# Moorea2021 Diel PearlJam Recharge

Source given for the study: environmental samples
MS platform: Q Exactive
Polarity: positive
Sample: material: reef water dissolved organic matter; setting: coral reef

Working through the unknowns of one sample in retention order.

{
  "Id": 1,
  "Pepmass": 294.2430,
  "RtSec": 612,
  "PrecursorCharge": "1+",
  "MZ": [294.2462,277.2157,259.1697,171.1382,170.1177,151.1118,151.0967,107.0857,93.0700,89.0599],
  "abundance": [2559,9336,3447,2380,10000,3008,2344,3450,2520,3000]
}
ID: A weak lead: FA 18:3;O amide, C18H31NO2, [M+H]+. (p = 0.81).
Peaks:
- 93.0700 C7H9+
- 107.0857 C8H11+
- 151.1118 C10H15O+
- 170.1177 C9H16NO2+
- 171.1382 C10H19O2+
- 277.2157 C18H29O2+
- 294.2462 precursor

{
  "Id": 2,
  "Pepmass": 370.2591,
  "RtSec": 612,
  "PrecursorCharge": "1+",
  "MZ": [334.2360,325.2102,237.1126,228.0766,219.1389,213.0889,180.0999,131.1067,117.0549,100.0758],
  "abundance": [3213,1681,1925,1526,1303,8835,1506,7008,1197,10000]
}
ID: Tentative composition C20H36NO5+. (p = 0.88).
Peaks:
- 117.0549 C5H9O3+
- 131.1067 C7H15O2+

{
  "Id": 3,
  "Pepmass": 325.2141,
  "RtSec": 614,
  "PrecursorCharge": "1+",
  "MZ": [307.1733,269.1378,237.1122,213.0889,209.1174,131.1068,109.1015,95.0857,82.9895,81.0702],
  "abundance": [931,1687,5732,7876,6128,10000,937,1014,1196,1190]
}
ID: Tentative composition C15H34O5P+. A better scan would help confirm this. (p = 0.76).
Peaks:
- 81.0702 C6H9+
- 82.9895 H4O3P+
- 95.0857 C7H11+
- 109.1015 C8H13+
- 131.1068 C7H15O2+
- 213.0889 C7H18O5P+

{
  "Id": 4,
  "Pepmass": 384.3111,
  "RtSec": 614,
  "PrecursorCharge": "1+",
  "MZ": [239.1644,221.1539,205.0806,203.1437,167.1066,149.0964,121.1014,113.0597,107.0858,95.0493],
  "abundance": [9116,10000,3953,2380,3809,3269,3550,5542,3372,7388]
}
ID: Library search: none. Tentative formulas, best first: C22H42NO4+ (77% of fragment height). If right, neutral C22H41NO4, [M+H]+. Assuming C22H42NO4+: fragments: 239.1644 C14H23O3+, 203.1437 C14H19O+, 167.1066 C10H15O2+, 149.0964 C10H13O+, 121.1014 C9H13+, 113.0597 C6H9O2+, 107.0858 C8H11+, 95.0493 C6H7O+.

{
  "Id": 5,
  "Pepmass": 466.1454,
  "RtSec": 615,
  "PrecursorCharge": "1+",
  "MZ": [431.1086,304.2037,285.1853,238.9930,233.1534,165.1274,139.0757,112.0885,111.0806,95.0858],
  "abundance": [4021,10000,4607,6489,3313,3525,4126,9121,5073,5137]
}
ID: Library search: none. Formula: undetermined. Losses from the precursor: H2O + NH3 to 431.1086. By mass alone: 165.1274 C11H17O+, 139.0757 C8H11O2+, 111.0806 C7H11O+, 95.0858 C7H11+.

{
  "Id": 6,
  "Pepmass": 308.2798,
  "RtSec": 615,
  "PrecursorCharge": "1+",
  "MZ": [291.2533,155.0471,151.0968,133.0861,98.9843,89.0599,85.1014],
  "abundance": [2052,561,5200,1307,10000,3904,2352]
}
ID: Ion C16H38NO4+, likely [M+NH4]+ of C16H34O4; structure open. Class: Organooxygen compounds. (p = 0.94).
Possible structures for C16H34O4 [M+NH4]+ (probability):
- 2-[2-(2-decoxyethoxy)ethoxy]ethanol, CCCCCCCCCCOCCOCCOCCO, p=0.18
- 2-[2-[2-(8-methylnonoxy)ethoxy]ethoxy]ethanol, CC(C)CCCCCCCOCCOCCOCCO, p=0.08
- 2-[2-[2-(2-methylnonoxy)ethoxy]ethoxy]ethanol, CCCCCCCC(C)COCCOCCOCCO, p=0.04
- 2-[2-[2-(3-methylnonoxy)ethoxy]ethoxy]ethanol, CCCCCCC(C)CCOCCOCCOCCO, p=0.03
- other, p=0.67
Peaks:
- 85.1014 C6H13+
- 151.0968 C6H15O4+
- 291.2533 C16H35O4+

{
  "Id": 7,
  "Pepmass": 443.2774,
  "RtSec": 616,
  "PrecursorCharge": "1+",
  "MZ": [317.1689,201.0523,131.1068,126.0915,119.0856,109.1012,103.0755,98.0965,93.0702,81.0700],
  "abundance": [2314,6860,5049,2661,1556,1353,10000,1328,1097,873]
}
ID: Tentative composition C25H40NaO5+. Another ion of the same compound would help confirm this. (p = 0.85).
Peaks:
- 81.0700 C6H9+
- 93.0702 C7H9+
- 103.0755 C5H11O2+
- 109.1012 C8H13+
- 119.0856 C9H11+
- 131.1068 C7H15O2+
- 201.0523 C10H10NaO3+

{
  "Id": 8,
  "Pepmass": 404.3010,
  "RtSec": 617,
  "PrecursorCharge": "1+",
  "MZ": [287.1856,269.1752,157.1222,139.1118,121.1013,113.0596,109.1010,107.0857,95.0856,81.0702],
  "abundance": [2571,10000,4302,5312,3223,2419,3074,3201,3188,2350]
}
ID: Tentative composition C21H42NO6+. A better scan would help confirm this. (p = 0.78).
Peaks:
- 81.0702 C6H9+
- 95.0856 C7H11+
- 107.0857 C8H11+
- 109.1010 C8H13+
- 113.0596 C6H9O2+
- 121.1013 C9H13+
- 139.1118 C9H15O+
- 157.1222 C9H17O2+
- 287.1856 C15H27O5+
